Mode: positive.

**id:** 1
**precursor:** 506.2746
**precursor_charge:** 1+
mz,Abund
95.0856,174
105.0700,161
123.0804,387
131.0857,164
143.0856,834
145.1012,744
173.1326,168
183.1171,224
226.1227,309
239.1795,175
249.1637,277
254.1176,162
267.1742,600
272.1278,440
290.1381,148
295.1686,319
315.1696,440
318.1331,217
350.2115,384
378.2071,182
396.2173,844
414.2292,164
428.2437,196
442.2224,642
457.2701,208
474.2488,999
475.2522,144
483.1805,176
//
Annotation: Ion formula probably C27H40NO8+. Confidence 0.79. RT 215 s.
Peak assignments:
  474.2488 C26H36NO7+ loss of CH4O
  442.2224 C25H32NO6+ loss of C2H8O2
  428.2437 C25H34NO5+ loss of C2H6O3
  414.2292 C24H32NO5+ loss of C3H8O3
  396.2173 C24H30NO4+ loss of C3H10O4
  378.2071 C24H28NO3+ loss of C3H12O5
  318.1331 C17H20NO5+ loss of C10H20O3
  315.1696 C15H25NO6+•
  295.1686 C20H23O2+
  290.1381 C16H20NO4+
  272.1278 C16H18NO3+
  267.1742 C19H23O+
  254.1176 C16H16NO2+
  249.1637 C19H21+
  239.1795 C18H23+
  226.1227 C15H16NO+
  183.1171 C14H15+
  173.1326 C13H17+
  145.1012 C11H13+
  143.0856 C11H11+
  131.0857 C10H11+
  123.0804 C8H11O+
  105.0700 C8H9+
  95.0856 C7H11+

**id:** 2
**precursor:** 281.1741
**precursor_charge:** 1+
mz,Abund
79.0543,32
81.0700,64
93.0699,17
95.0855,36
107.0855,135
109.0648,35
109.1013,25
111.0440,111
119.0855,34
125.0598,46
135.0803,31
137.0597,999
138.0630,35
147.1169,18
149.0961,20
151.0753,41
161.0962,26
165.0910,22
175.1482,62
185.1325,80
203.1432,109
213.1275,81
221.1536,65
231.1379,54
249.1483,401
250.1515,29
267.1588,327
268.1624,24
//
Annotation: C16H25O4+; most likely C16H24O4 as [M+H]+. No structure assigned. Confidence 0.86. RT 218 s.
Peak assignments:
  267.1588 C15H23O4+ loss of CH2
  249.1483 C15H21O3+ loss of CH4O
  231.1379 C15H19O2+ loss of CH6O2
  221.1536 C14H21O2+ loss of C2H4O2
  213.1275 C15H17O+ loss of CH8O3
  203.1432 C14H19O+ loss of C2H6O3
  185.1325 C14H17+ loss of C2H8O4
  175.1482 C13H19+ loss of C3H6O4
  151.0753 C9H11O2+ loss of C7H14O2
  137.0597 C8H9O2+ loss of C8H16O2
  125.0598 C7H9O2+ loss of C9H16O2
  111.0440 C6H7O2+ loss of C10H18O2
  107.0855 C8H11+ loss of C8H14O4
  81.0700 C6H9+

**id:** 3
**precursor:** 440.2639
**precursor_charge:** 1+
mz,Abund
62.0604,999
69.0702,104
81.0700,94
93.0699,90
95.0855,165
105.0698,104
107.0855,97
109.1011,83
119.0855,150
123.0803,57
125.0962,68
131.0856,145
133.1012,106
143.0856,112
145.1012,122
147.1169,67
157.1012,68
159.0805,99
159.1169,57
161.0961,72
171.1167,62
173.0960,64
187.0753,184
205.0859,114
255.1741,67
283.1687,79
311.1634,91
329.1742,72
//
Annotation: Formula candidates: C23H38NO7+, score 0.71. If C23H38NO7+: peaks explained: 329.1742 C20H25O4+, 311.1634 C20H23O3+, 205.0859 C12H13O3+, 187.0753 C12H11O2+, 173.0960 C12H13O+, 171.1167 C13H15+, 161.0961 C11H13O+, 159.1169 C12H15+, 159.0805 C11H11O+, 157.1012 C12H13+, 147.1169 C11H15+, 145.1012 C11H13+, 143.0856 C11H11+, 133.1012 C10H13+, 131.0856 C10H11+, 125.0962 C8H13O+, 123.0803 C8H11O+, 119.0855 C9H11+, 109.1011 C8H13+, 107.0855 C8H11+, 105.0698 C8H9+, 95.0855 C7H11+, 93.0699 C7H9+, 81.0700 C6H9+, 69.0702 C5H9+. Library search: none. RT 219 s.

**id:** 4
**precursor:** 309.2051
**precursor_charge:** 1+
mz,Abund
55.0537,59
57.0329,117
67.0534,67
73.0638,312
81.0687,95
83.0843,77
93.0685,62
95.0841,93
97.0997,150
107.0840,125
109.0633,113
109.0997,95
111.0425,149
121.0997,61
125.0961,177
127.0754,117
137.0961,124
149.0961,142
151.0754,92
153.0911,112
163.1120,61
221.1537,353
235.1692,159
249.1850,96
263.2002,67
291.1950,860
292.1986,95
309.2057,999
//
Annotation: Ion formula probably C18H29O4+. Confidence 0.90. RT 221 s.
Peak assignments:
  309.2057 C18H29O4+ (precursor)
  291.1950 C18H27O3+ loss of H2O
  263.2002 C17H27O2+ loss of CH2O2
  249.1850 C16H25O2+ loss of C2H4O2
  235.1692 C15H23O2+ loss of C3H6O2
  221.1537 C14H21O2+ loss of C4H8O2
  163.1120 C11H15O+ loss of C7H14O3
  153.0911 C9H13O2+ loss of C9H16O2
  151.0754 C9H11O2+ loss of C9H18O2
  149.0961 C10H13O+ loss of C8H16O3
  137.0961 C9H13O+ loss of C9H16O3
  127.0754 C7H11O2+ loss of C11H18O2
  125.0961 C8H13O+ loss of C10H16O3
  67.0534 C5H7+
  57.0329 C3H5O+
  55.0537 C4H7+

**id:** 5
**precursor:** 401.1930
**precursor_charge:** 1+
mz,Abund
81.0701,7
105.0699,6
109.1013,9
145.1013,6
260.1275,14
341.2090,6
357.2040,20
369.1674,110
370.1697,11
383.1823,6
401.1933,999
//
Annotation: Ion formula probably C21H30NaO6+. This ion alone may not settle the call. Confidence 0.61. RT 222 s.
Peak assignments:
  401.1933 C21H30NaO6+ (precursor)
  383.1823 C21H28NaO5+ loss of H2O
  369.1674 C20H26NaO5+ loss of CH4O
  357.2040 C20H30NaO4+ loss of CO2
  145.1013 C11H13+
  109.1013 C8H13+
  105.0699 C8H9+
  81.0701 C6H9+

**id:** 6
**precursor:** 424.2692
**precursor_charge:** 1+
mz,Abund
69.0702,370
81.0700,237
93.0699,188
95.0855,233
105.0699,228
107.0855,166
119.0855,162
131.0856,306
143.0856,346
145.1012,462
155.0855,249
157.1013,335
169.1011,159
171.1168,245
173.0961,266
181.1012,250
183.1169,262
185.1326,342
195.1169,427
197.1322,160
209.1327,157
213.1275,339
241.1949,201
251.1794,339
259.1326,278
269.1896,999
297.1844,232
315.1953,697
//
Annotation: C23H38NO6+; most likely C23H34O6 as [M+NH4]+. No structure assigned. Confidence 0.94. RT 223 s.
Peak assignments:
  315.1953 C20H27O3+ loss of C3H11NO3
  297.1844 C20H25O2+ loss of C3H13NO4
  241.1949 C18H25+ loss of C5H13NO6
  213.1275 C15H17O+
  209.1327 C16H17+
  197.1322 C15H17+
  195.1169 C15H15+
  185.1326 C14H17+
  183.1169 C14H15+
  181.1012 C14H13+
  173.0961 C12H13O+
  171.1168 C13H15+
  169.1011 C13H13+
  157.1013 C12H13+
  155.0855 C12H11+
  145.1012 C11H13+
  143.0856 C11H11+
  131.0856 C10H11+
  119.0855 C9H11+
  107.0855 C8H11+
  105.0699 C8H9+
  95.0855 C7H11+
  93.0699 C7H9+
  81.0700 C6H9+
  69.0702 C5H9+

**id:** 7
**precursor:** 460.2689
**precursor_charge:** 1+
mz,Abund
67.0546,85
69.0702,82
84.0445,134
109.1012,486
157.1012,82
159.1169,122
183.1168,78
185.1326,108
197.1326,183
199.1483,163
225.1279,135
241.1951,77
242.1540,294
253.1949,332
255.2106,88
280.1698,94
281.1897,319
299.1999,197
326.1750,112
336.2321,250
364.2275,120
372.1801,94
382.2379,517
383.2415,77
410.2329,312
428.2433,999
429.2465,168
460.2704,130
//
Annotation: C26H38NO6+; most likely C26H37NO6 as [M+H]+. No structure assigned. Confidence 0.85. RT 223 s.
Peak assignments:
  460.2704 C26H38NO6+ (precursor)
  428.2433 C25H34NO5+ loss of CH4O
  410.2329 C25H32NO4+ loss of CH6O2
  382.2379 C24H32NO3+ loss of C2H6O3
  372.1801 C21H26NO5+ loss of C5H12O
  364.2275 C24H30NO2+ loss of C2H8O4
  336.2321 C23H30NO+ loss of C3H8O5
  326.1750 C20H24NO3+ loss of C6H14O3
  299.1999 C20H27O2+ loss of C6H11NO4
  281.1897 C20H25O+ loss of C6H13NO5
  280.1698 C19H22NO+ loss of C7H16O5
  255.2106 C19H27+
  253.1949 C19H25+
  242.1540 C16H20NO+
  241.1951 C18H25+
  225.1279 C16H17O+
  199.1483 C15H19+
  197.1326 C15H17+
  185.1326 C14H17+
  183.1168 C14H15+
  159.1169 C12H15+
  157.1012 C12H13+
  109.1012 C8H13+
  84.0445 C4H6NO+
  69.0702 C5H9+
  67.0546 C5H7+

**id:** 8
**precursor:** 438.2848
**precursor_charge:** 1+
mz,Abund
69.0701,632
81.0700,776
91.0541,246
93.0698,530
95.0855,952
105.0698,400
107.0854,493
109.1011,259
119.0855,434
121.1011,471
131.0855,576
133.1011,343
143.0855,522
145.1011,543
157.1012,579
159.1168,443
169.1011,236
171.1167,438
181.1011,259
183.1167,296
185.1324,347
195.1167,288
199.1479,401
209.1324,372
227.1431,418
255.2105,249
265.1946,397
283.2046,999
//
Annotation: C24H40NO6+; most likely C24H36O6 as [M+NH4]+. No structure assigned. Confidence 1.00. RT 224 s.
Peak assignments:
  255.2105 C19H27+ loss of C5H13NO6
  227.1431 C16H19O+
  209.1324 C16H17+
  199.1479 C15H19+
  195.1167 C15H15+
  185.1324 C14H17+
  183.1167 C14H15+
  181.1011 C14H13+
  171.1167 C13H15+
  169.1011 C13H13+
  159.1168 C12H15+
  157.1012 C12H13+
  145.1011 C11H13+
  143.0855 C11H11+
  133.1011 C10H13+
  131.0855 C10H11+
  121.1011 C9H13+
  119.0855 C9H11+
  109.1011 C8H13+
  107.0854 C8H11+
  105.0698 C8H9+
  95.0855 C7H11+
  93.0698 C7H9+
  91.0541 C7H7+
  81.0700 C6H9+
  69.0701 C5H9+

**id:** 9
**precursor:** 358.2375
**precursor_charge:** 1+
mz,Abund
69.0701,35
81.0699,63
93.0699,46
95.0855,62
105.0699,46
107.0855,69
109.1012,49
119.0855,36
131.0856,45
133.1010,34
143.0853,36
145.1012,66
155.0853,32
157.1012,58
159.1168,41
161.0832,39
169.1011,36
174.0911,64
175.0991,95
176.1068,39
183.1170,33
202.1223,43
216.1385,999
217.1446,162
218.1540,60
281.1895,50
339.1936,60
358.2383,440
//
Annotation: Ion formula probably C22H32NO3+. Confidence 0.78. RT 224 s.
Peak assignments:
  358.2383 C22H32NO3+ (precursor)
  281.1895 C20H25O+ loss of C2H7NO2
  218.1540 C14H20NO+ loss of C8H12O2
  216.1385 C14H18NO+ loss of C8H14O2
  202.1223 C13H16NO+ loss of C9H16O2
  174.0911 C11H12NO+ loss of C11H20O2
  159.1168 C12H15+ loss of C10H17NO3
  157.1012 C12H13+
  145.1012 C11H13+
  131.0856 C10H11+
  109.1012 C8H13+
  107.0855 C8H11+
  105.0699 C8H9+
  95.0855 C7H11+
  93.0699 C7H9+
  81.0699 C6H9+

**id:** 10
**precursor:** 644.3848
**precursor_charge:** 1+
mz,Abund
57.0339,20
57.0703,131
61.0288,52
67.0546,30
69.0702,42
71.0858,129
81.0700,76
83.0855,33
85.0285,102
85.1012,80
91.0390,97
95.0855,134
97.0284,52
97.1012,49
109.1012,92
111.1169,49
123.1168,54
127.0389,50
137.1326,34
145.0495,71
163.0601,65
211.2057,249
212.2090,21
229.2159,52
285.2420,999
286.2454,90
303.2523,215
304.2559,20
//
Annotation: Ion formula probably C29H58NO14+. RT 225 s.
Peak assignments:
  303.2523 C17H35O4+
  285.2420 C17H33O3+
  229.2159 C14H29O2+
  211.2057 C14H27O+
  163.0601 C6H11O5+
  145.0495 C6H9O4+
  127.0389 C6H7O3+
  123.1168 C9H15+
  111.1169 C8H15+
  109.1012 C8H13+
  97.1012 C7H13+
  97.0284 C5H5O2+
  95.0855 C7H11+
  91.0390 C3H7O3+
  85.1012 C6H13+
  85.0285 C4H5O2+
  81.0700 C6H9+
  71.0858 C5H11+
  69.0702 C5H9+
  61.0288 C2H5O2+
  57.0703 C4H9+

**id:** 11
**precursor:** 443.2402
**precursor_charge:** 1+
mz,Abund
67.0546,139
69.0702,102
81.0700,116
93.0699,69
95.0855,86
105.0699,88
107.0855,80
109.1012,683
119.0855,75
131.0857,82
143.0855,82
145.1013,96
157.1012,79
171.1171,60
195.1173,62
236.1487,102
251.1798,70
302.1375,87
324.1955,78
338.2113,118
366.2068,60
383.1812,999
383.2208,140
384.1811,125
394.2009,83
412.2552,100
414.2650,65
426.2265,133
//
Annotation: Ion formula probably C24H36NaO6+. Confidence 0.81. RT 226 s.
Peak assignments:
  383.1812 C21H28NaO5+ loss of C3H8O
  251.1798 C19H23+ loss of C5H13NaO6
  195.1173 C15H15+
  171.1171 C13H15+
  157.1012 C12H13+
  145.1013 C11H13+
  143.0855 C11H11+
  131.0857 C10H11+
  119.0855 C9H11+
  109.1012 C8H13+
  107.0855 C8H11+
  105.0699 C8H9+
  95.0855 C7H11+
  93.0699 C7H9+
  81.0700 C6H9+
  69.0702 C5H9+
  67.0546 C5H7+

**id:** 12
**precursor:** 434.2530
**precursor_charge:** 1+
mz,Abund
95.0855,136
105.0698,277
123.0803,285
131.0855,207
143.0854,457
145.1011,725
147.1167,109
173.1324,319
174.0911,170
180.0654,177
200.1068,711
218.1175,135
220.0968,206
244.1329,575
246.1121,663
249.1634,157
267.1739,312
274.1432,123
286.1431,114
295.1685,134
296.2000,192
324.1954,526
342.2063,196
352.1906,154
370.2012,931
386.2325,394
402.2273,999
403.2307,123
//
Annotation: C24H36NO6+; most likely C24H35NO6 as [M+H]+. No structure assigned. Confidence 0.89. RT 227 s.
Peak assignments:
  402.2273 C23H32NO5+ loss of CH4O
  386.2325 C23H32NO4+ loss of CH4O2
  370.2012 C22H28NO4+ loss of C2H8O2
  352.1906 C22H26NO3+ loss of C2H10O3
  342.2063 C21H28NO3+ loss of C3H8O3
  324.1954 C21H26NO2+ loss of C3H10O4
  296.2000 C20H26NO+ loss of C4H10O5
  286.1431 C17H20NO3+ loss of C7H16O3
  274.1432 C16H20NO3+ loss of C8H16O3
  267.1739 C19H23O+ loss of C5H13NO5
  246.1121 C14H16NO3+ loss of C10H20O3
  244.1329 C15H18NO2+ loss of C9H18O4
  220.0968 C12H14NO3+
  218.1175 C13H16NO2+
  200.1068 C13H14NO+
  180.0654 C9H10NO3+
  174.0911 C11H12NO+
  173.1324 C13H17+
  147.1167 C11H15+
  145.1011 C11H13+
  143.0854 C11H11+
  131.0855 C10H11+
  123.0803 C8H11O+
  105.0698 C8H9+
  95.0855 C7H11+

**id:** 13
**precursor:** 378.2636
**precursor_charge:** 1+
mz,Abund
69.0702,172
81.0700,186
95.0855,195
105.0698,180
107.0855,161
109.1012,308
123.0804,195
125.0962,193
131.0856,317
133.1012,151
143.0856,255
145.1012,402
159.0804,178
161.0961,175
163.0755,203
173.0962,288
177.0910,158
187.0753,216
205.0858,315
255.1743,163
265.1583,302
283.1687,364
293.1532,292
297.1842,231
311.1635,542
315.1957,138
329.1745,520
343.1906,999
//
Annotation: C22H36NO4+; most likely C22H32O4 as [M+NH4]+. No structure assigned. Confidence 0.77. RT 228 s.
Peak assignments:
  315.1957 C20H27O3+ loss of C2H9NO
  297.1842 C20H25O2+ loss of C2H11NO2
  283.1687 C19H23O2+ loss of C3H13NO2
  265.1583 C19H21O+ loss of C3H15NO3
  205.0858 C12H13O3+ loss of C10H23NO
  187.0753 C12H11O2+ loss of C10H25NO2
  177.0910 C11H13O2+
  173.0962 C12H13O+
  163.0755 C10H11O2+
  161.0961 C11H13O+
  159.0804 C11H11O+
  145.1012 C11H13+
  143.0856 C11H11+
  133.1012 C10H13+
  131.0856 C10H11+
  125.0962 C8H13O+
  123.0804 C8H11O+
  109.1012 C8H13+
  107.0855 C8H11+
  105.0698 C8H9+
  95.0855 C7H11+
  81.0700 C6H9+
  69.0702 C5H9+
Structure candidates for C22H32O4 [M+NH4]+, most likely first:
  Iloprost, CC#CCC(C)C(O)C=CC1C(O)CC2CC(=CCCCC(=O)O)CC21, p=14%
  none of these, p=86%

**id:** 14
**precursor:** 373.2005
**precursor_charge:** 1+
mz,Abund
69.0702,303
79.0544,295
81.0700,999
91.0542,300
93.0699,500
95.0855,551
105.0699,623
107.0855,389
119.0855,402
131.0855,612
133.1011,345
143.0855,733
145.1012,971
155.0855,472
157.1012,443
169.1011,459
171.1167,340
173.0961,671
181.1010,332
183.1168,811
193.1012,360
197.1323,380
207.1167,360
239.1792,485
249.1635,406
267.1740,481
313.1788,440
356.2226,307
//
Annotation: C22H29O5+; most likely C22H28O5 as [M+H]+. No structure assigned. Confidence 0.71. RT 229 s.
Peak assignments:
  313.1788 C20H25O3+ loss of C2H4O2
  267.1740 C19H23O+ loss of C3H6O4
  249.1635 C19H21+ loss of C3H8O5
  239.1792 C18H23+ loss of C4H6O5
  207.1167 C16H15+ loss of C6H14O5
  197.1323 C15H17+ loss of C7H12O5
  193.1012 C15H13+ loss of C7H16O5
  183.1168 C14H15+ loss of C8H14O5
  181.1010 C14H13+ loss of C8H16O5
  173.0961 C12H13O+
  171.1167 C13H15+
  169.1011 C13H13+
  157.1012 C12H13+
  155.0855 C12H11+
  145.1012 C11H13+
  143.0855 C11H11+
  133.1011 C10H13+
  131.0855 C10H11+
  119.0855 C9H11+
  107.0855 C8H11+
  105.0699 C8H9+
  95.0855 C7H11+
  93.0699 C7H9+
  91.0542 C7H7+
  81.0700 C6H9+
  79.0544 C6H7+
  69.0702 C5H9+
Structure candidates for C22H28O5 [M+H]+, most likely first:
  C=C(C)C=CCC1C(=O)OC(OC(C)=O)C2C(C=O)=CCC=C(C)CCC12, p=25%
  none of these, p=75%

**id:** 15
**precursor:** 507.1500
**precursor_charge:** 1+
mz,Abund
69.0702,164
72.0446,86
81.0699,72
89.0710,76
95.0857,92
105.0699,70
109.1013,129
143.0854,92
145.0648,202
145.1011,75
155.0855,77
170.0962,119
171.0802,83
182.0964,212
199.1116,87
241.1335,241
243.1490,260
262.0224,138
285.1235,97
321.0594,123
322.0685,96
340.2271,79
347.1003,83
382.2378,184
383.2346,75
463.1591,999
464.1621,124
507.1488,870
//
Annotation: Mass differences fit CO2 to 463.1591. By mass alone: 170.0962 C12H12N+, 155.0855 C12H11+, 145.1011 C11H13+, 143.0854 C11H11+, 109.1013 C8H13+, 105.0699 C8H9+, 95.0857 C7H11+, 89.0710 C3H9N2O+, 81.0699 C6H9+, 72.0446 C3H6NO+, 69.0702 C5H9+. Formula candidates: C25H23N4O8+, score 0.34; C16H31N2O14S+, score 0.11. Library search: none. RT 229 s.

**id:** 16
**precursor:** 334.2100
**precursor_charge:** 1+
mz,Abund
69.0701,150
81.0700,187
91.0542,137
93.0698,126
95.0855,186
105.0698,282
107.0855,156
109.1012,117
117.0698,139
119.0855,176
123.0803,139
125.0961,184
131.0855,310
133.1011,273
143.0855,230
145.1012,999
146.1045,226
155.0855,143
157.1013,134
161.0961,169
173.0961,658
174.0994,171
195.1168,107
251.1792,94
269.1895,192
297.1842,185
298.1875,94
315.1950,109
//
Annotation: C20H29O4+; most likely C20H28O4 as [M+H]+. No structure assigned. The selected precursor is its M+1 isotope peak. Confidence 0.82. RT 229 s.

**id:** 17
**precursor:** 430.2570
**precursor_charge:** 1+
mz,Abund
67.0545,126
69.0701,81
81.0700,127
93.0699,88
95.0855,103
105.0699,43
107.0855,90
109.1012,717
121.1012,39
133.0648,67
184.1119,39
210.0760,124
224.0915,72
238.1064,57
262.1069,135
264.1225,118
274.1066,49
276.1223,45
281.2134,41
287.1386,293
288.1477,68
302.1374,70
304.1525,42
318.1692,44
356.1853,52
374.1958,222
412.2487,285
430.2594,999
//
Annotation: Ion formula probably C25H36NO5+. Confidence 0.50. RT 229 s.
Peak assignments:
  430.2594 C25H36NO5+ (precursor)
  412.2487 C25H34NO4+ loss of H2O
  374.1958 C21H28NO5+ loss of C4H8
  356.1853 C21H26NO4+ loss of C4H10O
  318.1692 C18H24NO4+ loss of C7H12O
  302.1374 C17H20NO4+ loss of C8H16O
  276.1223 C15H18NO4+ loss of C10H18O
  274.1066 C15H16NO4+ loss of C10H20O
  264.1225 C14H18NO4+ loss of C11H18O
  262.1069 C14H16NO4+ loss of C11H20O
  238.1064 C12H16NO4+ loss of C13H20O
  224.0915 C11H14NO4+
  210.0760 C10H12NO4+
  184.1119 C13H14N+
  133.0648 C9H9O+
  121.1012 C9H13+
  109.1012 C8H13+
  107.0855 C8H11+
  105.0699 C8H9+
  95.0855 C7H11+
  93.0699 C7H9+
  81.0700 C6H9+
  69.0701 C5H9+
  67.0545 C5H7+
Structure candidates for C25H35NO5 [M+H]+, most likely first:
  SMTP-1, CC(C)=CCCC(C)=CCCC1(C)Oc2c(c(O)cc3c2CN(CCO)C3=O)CC1O, p=11%
  Stachybotramide, CC1CCC2C(C)(C)C(O)CCC2(C)C12Cc1c(O)cc3c(c1O2)CN(CCO)C3=O, p=5%
  none of these, p=84%

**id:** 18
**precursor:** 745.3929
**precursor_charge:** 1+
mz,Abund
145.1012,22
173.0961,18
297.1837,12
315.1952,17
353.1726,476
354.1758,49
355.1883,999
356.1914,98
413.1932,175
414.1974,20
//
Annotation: Ion formula probably C44H57O10+. This ion alone may not settle the call. Confidence 0.89. RT 230 s.
Peak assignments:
  355.1883 C22H27O4+

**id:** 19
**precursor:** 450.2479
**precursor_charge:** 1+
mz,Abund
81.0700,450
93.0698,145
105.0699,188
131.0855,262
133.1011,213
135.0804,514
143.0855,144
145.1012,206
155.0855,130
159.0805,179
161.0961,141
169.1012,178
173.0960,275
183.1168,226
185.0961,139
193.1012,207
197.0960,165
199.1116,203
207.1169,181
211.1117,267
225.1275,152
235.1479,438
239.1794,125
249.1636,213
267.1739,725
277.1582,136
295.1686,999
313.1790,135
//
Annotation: C24H36NO7+; most likely C24H32O7 as [M+NH4]+. No structure assigned. Likely class: Prenol lipids. Confidence 1.00. RT 230 s.
Peak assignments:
  313.1790 C20H25O3+ loss of C4H11NO4
  267.1739 C19H23O+ loss of C5H13NO6
  239.1794 C18H23+
  235.1479 C18H19+
  225.1275 C16H17O+
  211.1117 C15H15O+
  207.1169 C16H15+
  199.1116 C14H15O+
  197.0960 C14H13O+
  193.1012 C15H13+
  185.0961 C13H13O+
  183.1168 C14H15+
  173.0960 C12H13O+
  169.1012 C13H13+
  161.0961 C11H13O+
  159.0805 C11H11O+
  155.0855 C12H11+
  145.1012 C11H13+
  143.0855 C11H11+
  135.0804 C9H11O+
  133.1011 C10H13+
  131.0855 C10H11+
  105.0699 C8H9+
  93.0698 C7H9+
  81.0700 C6H9+

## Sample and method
Source given for the study: environmental samples
Instrument: Q Exactive
Preparation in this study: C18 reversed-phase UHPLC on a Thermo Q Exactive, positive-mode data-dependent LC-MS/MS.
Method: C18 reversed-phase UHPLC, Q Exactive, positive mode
Title: EMP 500 Metabolomics
Tags: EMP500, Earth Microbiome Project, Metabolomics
